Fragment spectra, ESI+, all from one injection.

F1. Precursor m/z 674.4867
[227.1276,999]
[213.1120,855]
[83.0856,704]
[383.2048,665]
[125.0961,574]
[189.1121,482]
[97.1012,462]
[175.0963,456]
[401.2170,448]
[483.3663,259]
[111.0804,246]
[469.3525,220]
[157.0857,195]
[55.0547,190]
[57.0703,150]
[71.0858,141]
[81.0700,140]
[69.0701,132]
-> Ion formula probably C36H68NO10+. RT = 526 s.
Fragment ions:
- 483.3663 = C28H51O6+
- 469.3525 = C27H49O6+
- 401.2170 = C20H33O8+
- 227.1276 = C12H19O4+
- 213.1120 = C11H17O4+
- 189.1121 = C9H17O4+
- 175.0963 = C8H15O4+
- 157.0857 = C8H13O3+
- 125.0961 = C8H13O+
- 111.0804 = C7H11O+
- 97.1012 = C7H13+
- 83.0856 = C6H11+
- 81.0700 = C6H9+
- 71.0858 = C5H11+
- 69.0701 = C5H9+
- 57.0703 = C4H9+
- 55.0547 = C4H7+

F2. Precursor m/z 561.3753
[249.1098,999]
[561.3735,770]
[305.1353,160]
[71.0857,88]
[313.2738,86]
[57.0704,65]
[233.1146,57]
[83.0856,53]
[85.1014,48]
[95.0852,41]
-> Ion formula probably C31H54NaO7+. (p = 0.69). RT = 526 s.
Fragment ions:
- 561.3735 = C31H54NaO7+ precursor
- 313.2738 = C19H37O3+
- 305.1353 = C15H22NaO5+
- 249.1098 = C12H18NaO4+
- 233.1146 = C12H18NaO3+
- 95.0852 = C7H11+
- 85.1014 = C6H13+
- 83.0856 = C6H11+
- 71.0857 = C5H11+
- 57.0704 = C4H9+

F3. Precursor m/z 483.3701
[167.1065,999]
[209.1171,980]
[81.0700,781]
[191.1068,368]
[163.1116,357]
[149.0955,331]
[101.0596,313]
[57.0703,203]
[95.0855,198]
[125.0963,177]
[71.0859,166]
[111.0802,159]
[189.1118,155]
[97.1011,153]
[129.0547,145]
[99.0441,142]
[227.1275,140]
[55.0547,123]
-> Fragments with one fitting formula: 163.1116 C11H15O+, 129.0547 C6H9O3+, 125.0963 C8H13O+, 111.0802 C7H11O+, 101.0596 C5H9O2+, 99.0441 C5H7O2+, 97.1011 C7H13+, 95.0855 C7H11+, 81.0700 C6H9+, 71.0859 C5H11+, 57.0703 C4H9+, 55.0547 C4H7+. No formula scored well. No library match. RT = 527 s

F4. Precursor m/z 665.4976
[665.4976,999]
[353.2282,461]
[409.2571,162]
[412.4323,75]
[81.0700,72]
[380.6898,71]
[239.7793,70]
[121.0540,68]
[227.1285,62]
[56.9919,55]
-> Ion formula probably C37H70NaO8+. RT = 527 s

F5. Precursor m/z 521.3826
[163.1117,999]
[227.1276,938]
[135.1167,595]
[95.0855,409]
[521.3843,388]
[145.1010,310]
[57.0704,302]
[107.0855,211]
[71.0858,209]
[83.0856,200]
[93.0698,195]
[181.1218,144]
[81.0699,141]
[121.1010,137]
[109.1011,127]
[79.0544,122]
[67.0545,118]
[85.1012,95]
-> Ion formula probably C31H53O6+. (p = 0.81). RT = 529 s.
Fragment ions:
- 521.3843 = C31H53O6+ precursor
- 227.1276 = C12H19O4+
- 181.1218 = C11H17O2+
- 163.1117 = C11H15O+
- 145.1010 = C11H13+
- 135.1167 = C10H15+
- 121.1010 = C9H13+
- 109.1011 = C8H13+
- 107.0855 = C8H11+
- 95.0855 = C7H11+
- 93.0698 = C7H9+
- 85.1012 = C6H13+
- 83.0856 = C6H11+
- 81.0699 = C6H9+
- 79.0544 = C6H7+
- 71.0858 = C5H11+
- 67.0545 = C5H7+
- 57.0704 = C4H9+

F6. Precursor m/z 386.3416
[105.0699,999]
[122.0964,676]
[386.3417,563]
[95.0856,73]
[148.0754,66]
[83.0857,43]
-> Tentatively the lipid FA 18:1 amide of phenethylamine (C26H43NO, [M+H]+). (p = 0.54). RT = 533 s.
Fragment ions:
- 386.3417 = C26H44NO+ precursor
- 148.0754 = C9H10NO+
- 122.0964 = C8H12N+
- 105.0699 = C8H9+
- 95.0856 = C7H11+
- 83.0857 = C6H11+

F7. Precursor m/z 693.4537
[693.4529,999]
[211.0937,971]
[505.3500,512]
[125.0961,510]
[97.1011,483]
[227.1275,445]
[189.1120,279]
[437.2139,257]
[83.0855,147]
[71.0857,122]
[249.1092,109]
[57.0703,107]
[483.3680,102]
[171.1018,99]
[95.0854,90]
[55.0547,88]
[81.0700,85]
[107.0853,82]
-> Ion formula probably C37H66NaO10+. RT = 533 s.
Fragment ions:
- 693.4529 = C37H66NaO10+ precursor
- 505.3500 = C28H50NaO6+
- 483.3680 = C28H51O6+
- 437.2139 = C21H34NaO8+
- 249.1092 = C12H18NaO4+
- 227.1275 = C12H19O4+
- 211.0937 = C9H16NaO4+
- 189.1120 = C9H17O4+
- 171.1018 = C9H15O3+
- 125.0961 = C8H13O+
- 107.0853 = C8H11+
- 97.1011 = C7H13+
- 95.0854 = C7H11+
- 83.0855 = C6H11+
- 81.0700 = C6H9+
- 71.0857 = C5H11+
- 57.0703 = C4H9+
- 55.0547 = C4H7+

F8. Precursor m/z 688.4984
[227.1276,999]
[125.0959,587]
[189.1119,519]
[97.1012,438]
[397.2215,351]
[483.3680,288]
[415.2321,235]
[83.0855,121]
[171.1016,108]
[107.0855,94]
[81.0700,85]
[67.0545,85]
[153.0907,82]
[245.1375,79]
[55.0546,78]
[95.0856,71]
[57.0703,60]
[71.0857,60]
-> Ion formula probably C37H70NO10+. RT = 533 s.
Fragment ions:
- 483.3680 = C28H51O6+
- 415.2321 = C21H35O8+
- 245.1375 = C12H21O5+
- 227.1276 = C12H19O4+
- 189.1119 = C9H17O4+
- 171.1016 = C9H15O3+
- 153.0907 = C9H13O2+
- 125.0959 = C8H13O+
- 107.0855 = C8H11+
- 97.1012 = C7H13+
- 95.0856 = C7H11+
- 83.0855 = C6H11+
- 81.0700 = C6H9+
- 71.0857 = C5H11+
- 67.0545 = C5H7+
- 57.0703 = C4H9+
- 55.0546 = C4H7+

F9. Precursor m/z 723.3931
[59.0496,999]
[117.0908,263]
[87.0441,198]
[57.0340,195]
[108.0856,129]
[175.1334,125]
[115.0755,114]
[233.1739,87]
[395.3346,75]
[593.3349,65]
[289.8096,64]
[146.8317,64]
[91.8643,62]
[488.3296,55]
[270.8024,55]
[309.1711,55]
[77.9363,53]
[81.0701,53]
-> Fragments with one fitting formula: 117.0908 C6H13O2+, 115.0755 C6H11O2+, 87.0441 C4H7O2+, 81.0701 C6H9+, 59.0496 C3H7O+, 57.0340 C3H5O+. No formula scored well. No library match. RT = 536 s

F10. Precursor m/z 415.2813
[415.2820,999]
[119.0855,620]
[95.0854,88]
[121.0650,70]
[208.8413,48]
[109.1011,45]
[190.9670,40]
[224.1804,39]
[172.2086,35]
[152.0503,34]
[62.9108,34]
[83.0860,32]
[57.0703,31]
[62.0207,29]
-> Ion formula probably C24H40NaO4+. (p = 0.55). RT = 540 s.
Fragment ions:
- 415.2820 = C24H40NaO4+ precursor
- 121.0650 = C8H9O+
- 119.0855 = C9H11+
- 109.1011 = C8H13+
- 95.0854 = C7H11+
- 83.0860 = C6H11+
- 57.0703 = C4H9+

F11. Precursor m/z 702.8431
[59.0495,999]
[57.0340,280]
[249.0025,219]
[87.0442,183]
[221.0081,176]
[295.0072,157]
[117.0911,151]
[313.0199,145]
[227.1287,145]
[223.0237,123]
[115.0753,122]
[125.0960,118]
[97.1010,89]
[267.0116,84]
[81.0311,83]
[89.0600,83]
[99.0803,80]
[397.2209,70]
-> Fragments with one fitting formula: 125.0960 C8H13O+, 117.0911 C6H13O2+, 115.0753 C6H11O2+, 99.0803 C6H11O+, 97.1010 C7H13+, 89.0600 C4H9O2+, 87.0442 C4H7O2+, 59.0495 C3H7O+, 57.0340 C3H5O+. No formula scored well. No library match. RT = 545 s

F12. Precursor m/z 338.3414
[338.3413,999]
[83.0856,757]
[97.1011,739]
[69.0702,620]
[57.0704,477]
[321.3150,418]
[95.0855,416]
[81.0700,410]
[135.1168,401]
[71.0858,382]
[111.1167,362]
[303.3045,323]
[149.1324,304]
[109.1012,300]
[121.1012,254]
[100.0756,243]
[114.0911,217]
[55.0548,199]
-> Ion C22H44NO+, likely [M+H]+ of C22H43NO; structure open. Class: Fatty Acyls. (p = 0.95). RT = 547 s.
Fragment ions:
- 338.3413 = C22H44NO+ precursor
- 321.3150 = C22H41O+
- 303.3045 = C22H39+
- 149.1324 = C11H17+
- 135.1168 = C10H15+
- 121.1012 = C9H13+
- 114.0911 = C6H12NO+
- 111.1167 = C8H15+
- 109.1012 = C8H13+
- 100.0756 = C5H10NO+
- 97.1011 = C7H13+
- 95.0855 = C7H11+
- 83.0856 = C6H11+
- 81.0700 = C6H9+
- 71.0858 = C5H11+
- 69.0702 = C5H9+
- 57.0704 = C4H9+
- 55.0548 = C4H7+

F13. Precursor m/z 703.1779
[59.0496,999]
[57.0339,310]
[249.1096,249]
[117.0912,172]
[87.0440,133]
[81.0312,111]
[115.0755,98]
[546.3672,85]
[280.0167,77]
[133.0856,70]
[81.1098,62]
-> Formula candidates: C38H32NaO12+ (82% of fragment height). Top candidate: [M+Na]+ of C38H32O12. Under C38H32NaO12+: fragments: 249.1096 C12H18NaO4+, 133.0856 C6H13O3+, 117.0912 C6H13O2+, 115.0755 C6H11O2+, 87.0440 C4H7O2+, 81.0312 C3H6NaO+, 59.0496 C3H7O+, 57.0339 C3H5O+. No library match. RT = 554 s

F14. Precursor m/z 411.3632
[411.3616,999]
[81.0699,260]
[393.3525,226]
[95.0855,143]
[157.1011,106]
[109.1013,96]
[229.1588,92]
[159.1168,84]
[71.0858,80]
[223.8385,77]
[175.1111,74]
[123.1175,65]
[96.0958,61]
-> Ion formula probably C29H47O+. (p = 0.74). RT = 555 s.
Fragment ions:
- 411.3616 = C29H47O+ precursor
- 393.3525 = C29H45+
- 229.1588 = C16H21O+
- 175.1111 = C12H15O+
- 159.1168 = C12H15+
- 157.1011 = C12H13+
- 123.1175 = C9H15+
- 109.1013 = C8H13+
- 95.0855 = C7H11+
- 81.0699 = C6H9+
- 71.0858 = C5H11+
Possible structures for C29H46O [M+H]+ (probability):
- CC(C)CCCC(C)C1CCC2C3=CC=C4C(C)(CCC(O)C4(C)C)C3=CCC21C, p=0.05
- C=C1C(=O)CC2CCC3(C)C4CCC5(C)C(C(C)CCCC(C)C)CCC5C4CC123, p=0.05
- Stigmasta-3,5-dien-7-one, CCC(CCC(C)C1CCC2C3C(=O)C=C4C=CCCC4(C)C3CCC12C)C(C)C, p=0.05
- other, p=0.85

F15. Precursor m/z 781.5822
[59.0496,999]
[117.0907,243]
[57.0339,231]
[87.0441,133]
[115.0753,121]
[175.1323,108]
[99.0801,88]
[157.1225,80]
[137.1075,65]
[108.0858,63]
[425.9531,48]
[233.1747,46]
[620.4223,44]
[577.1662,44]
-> Fragments with one fitting formula: 157.1225 C9H17O2+, 137.1075 C8H13N2+, 117.0907 C6H13O2+, 115.0753 C6H11O2+, 99.0801 C6H11O+, 87.0441 C4H7O2+, 59.0496 C3H7O+, 57.0339 C3H5O+. No formula scored well. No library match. RT = 558 s

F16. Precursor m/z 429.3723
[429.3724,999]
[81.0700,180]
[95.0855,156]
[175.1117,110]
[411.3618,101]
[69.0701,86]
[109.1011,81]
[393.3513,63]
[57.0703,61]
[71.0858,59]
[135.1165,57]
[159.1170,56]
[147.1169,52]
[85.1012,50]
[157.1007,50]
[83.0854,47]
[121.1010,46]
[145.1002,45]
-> [M+H]+ of C29H48O2; a weak lead is CCC(CCC(C)C1CCC2C3C(=O)C=C4CC(O)CCC4(C)C3CCC12C)C(C)C or something close to it. Class: Steroids and steroid derivatives. (p = 0.51). RT = 558 s.
Fragment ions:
- 429.3724 = C29H49O2+ precursor
- 411.3618 = C29H47O+
- 393.3513 = C29H45+
- 175.1117 = C12H15O+
- 159.1170 = C12H15+
- 157.1007 = C12H13+
- 147.1169 = C11H15+
- 145.1002 = C11H13+
- 135.1165 = C10H15+
- 121.1010 = C9H13+
- 109.1011 = C8H13+
- 95.0855 = C7H11+
- 85.1012 = C6H13+
- 83.0854 = C6H11+
- 81.0700 = C6H9+
- 71.0858 = C5H11+
- 69.0701 = C5H9+
- 57.0703 = C4H9+
Possible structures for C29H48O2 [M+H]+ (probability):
- CCC(CCC(C)C1CCC2C3C(=O)C=C4CC(O)CCC4(C)C3CCC12C)C(C)C, p=0.40
- Stigmastane-3,6-dione, CCC(CCC(C)C1CCC2C3CC(=O)C4CC(=O)CCC4(C)C3CCC12C)C(C)C, p=0.08
- CCC(CCC(C)C1CCC2C3C(C=O)=C4CC(O)CCC4(C)C3CCC12C)C(C)C, p=0.04
- CCC(CCC(C)C1CCC2C3C(=O)C(=O)C4CCCCC4(C)C3CCC12C)C(C)C, p=0.03
- other, p=0.45

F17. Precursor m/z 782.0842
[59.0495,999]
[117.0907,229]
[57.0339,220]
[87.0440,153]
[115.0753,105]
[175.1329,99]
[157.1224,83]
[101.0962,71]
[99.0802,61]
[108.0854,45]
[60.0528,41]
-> Fragments with one fitting formula: 157.1224 C9H17O2+, 117.0907 C6H13O2+, 115.0753 C6H11O2+, 101.0962 C6H13O+, 99.0802 C6H11O+, 87.0440 C4H7O2+, 59.0495 C3H7O+, 57.0339 C3H5O+. No formula scored well. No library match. RT = 559 s

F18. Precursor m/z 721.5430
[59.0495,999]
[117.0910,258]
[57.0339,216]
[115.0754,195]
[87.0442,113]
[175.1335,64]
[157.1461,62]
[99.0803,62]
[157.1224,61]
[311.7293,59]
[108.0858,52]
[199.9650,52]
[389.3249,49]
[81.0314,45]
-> Fragments with one fitting formula: 157.1224 C9H17O2+, 117.0910 C6H13O2+, 115.0754 C6H11O2+, 99.0803 C6H11O+, 87.0442 C4H7O2+, 59.0495 C3H7O+, 57.0339 C3H5O+. No formula scored well. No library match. RT = 578 s

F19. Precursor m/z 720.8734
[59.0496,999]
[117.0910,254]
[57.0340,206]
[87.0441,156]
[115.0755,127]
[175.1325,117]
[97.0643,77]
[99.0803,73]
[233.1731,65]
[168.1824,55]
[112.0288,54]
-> Fragments with one fitting formula: 117.0910 C6H13O2+, 115.0755 C6H11O2+, 99.0803 C6H11O+, 87.0441 C4H7O2+, 59.0496 C3H7O+, 57.0340 C3H5O+. No formula scored well. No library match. RT = 593 s

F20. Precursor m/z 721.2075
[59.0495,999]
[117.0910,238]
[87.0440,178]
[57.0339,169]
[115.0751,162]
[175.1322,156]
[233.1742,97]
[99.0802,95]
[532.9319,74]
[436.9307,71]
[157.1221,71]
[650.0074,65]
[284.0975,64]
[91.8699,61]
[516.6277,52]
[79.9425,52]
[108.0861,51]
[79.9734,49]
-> Fragments with one fitting formula: 157.1221 C9H17O2+, 117.0910 C6H13O2+, 115.0751 C6H11O2+, 99.0802 C6H11O+, 87.0440 C4H7O2+, 59.0495 C3H7O+, 57.0339 C3H5O+. Formula candidates: C44H33O10+ (65% of fragment height). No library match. RT = 594 s

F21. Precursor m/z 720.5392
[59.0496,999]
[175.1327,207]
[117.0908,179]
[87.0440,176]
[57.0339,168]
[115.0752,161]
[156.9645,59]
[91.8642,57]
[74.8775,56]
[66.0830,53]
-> Formula candidates: C42H74NO8+ (77% of fragment height). Top candidate: [M+H]+ of C42H73NO8. Under C42H74NO8+: assigned ions: 175.1327 C9H19O3+, 117.0908 C6H13O2+, 115.0752 C6H11O2+, 87.0440 C4H7O2+, 59.0496 C3H7O+, 57.0339 C3H5O+. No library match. RT = 594 s

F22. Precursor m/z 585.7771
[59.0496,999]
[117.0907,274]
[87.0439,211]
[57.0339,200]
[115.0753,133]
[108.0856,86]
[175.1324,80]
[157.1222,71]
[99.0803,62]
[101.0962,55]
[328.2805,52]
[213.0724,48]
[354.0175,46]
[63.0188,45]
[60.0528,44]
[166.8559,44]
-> Fragments with one fitting formula: 157.1222 C9H17O2+, 117.0907 C6H13O2+, 115.0753 C6H11O2+, 101.0962 C6H13O+, 99.0803 C6H11O+, 87.0439 C4H7O2+, 59.0496 C3H7O+, 57.0339 C3H5O+. No formula scored well. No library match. RT = 598 s

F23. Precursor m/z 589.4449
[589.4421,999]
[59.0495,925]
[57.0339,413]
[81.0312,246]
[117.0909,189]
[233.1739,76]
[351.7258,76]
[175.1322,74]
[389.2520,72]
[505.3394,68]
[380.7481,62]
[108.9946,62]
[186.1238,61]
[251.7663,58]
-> Fragments with one fitting formula: 117.0909 C6H13O2+, 59.0495 C3H7O+, 57.0339 C3H5O+. No formula scored well. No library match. RT = 598 s

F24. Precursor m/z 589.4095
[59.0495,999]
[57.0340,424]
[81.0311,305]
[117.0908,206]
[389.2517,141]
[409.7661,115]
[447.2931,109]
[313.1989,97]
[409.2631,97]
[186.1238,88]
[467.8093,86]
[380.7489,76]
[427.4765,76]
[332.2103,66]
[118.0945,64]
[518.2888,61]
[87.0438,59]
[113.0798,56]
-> Fragments with one fitting formula: 117.0908 C6H13O2+, 87.0438 C4H7O2+, 59.0495 C3H7O+, 57.0340 C3H5O+. No formula scored well. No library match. RT = 599 s

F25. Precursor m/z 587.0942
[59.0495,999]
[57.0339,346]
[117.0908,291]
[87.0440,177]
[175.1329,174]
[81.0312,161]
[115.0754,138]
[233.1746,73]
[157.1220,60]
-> Formula candidates: C32H20NaO10+ (83% of fragment height). Top candidate: [M+Na]+ of C32H20O10. Under C32H20NaO10+: fragment formulas: 87.0440 C4H7O2+, 57.0339 C3H5O+. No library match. RT = 601 s

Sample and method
Source given for the study: environmental samples
MS platform: Q Exactive
Method: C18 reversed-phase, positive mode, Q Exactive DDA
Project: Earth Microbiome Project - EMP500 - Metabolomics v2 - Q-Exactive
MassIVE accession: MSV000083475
